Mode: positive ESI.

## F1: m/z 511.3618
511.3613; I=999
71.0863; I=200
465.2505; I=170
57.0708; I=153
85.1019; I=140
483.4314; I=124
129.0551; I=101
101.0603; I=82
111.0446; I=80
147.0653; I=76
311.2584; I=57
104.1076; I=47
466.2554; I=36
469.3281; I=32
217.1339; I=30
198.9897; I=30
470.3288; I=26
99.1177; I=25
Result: By mass alone: 104.1076 C5H14NO+, 99.1177 C7H15+, 85.1019 C6H13+, 71.0863 C5H11+, 57.0708 C4H9+. Commonly read as 104.1076 (choline), though other structures fit. No formula scored well. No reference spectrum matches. RT = 6.7 min

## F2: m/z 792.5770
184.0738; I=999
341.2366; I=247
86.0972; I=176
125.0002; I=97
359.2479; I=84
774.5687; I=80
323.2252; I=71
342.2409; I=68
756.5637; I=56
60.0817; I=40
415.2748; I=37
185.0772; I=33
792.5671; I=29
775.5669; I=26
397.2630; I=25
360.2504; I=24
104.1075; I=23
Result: C42H83NO10P+; most likely C42H82NO10P as [M+H]+. No structure assigned. Class: Glycerophospholipids. RT = 6.6 min

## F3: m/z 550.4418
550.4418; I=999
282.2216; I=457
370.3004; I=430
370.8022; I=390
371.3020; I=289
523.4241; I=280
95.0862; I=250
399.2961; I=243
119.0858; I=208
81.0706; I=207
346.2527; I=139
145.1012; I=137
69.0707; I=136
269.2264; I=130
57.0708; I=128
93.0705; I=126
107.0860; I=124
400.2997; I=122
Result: By mass alone: 107.0860 C8H11+, 95.0862 C7H11+, 93.0705 C7H9+, 81.0706 C6H9+, 69.0707 C5H9+, 57.0708 C4H9+. No formula scored well. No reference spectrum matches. RT = 6.7 min

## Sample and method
Sample origin: Homo sapiens
Instrument: Q-Exactive
Preparation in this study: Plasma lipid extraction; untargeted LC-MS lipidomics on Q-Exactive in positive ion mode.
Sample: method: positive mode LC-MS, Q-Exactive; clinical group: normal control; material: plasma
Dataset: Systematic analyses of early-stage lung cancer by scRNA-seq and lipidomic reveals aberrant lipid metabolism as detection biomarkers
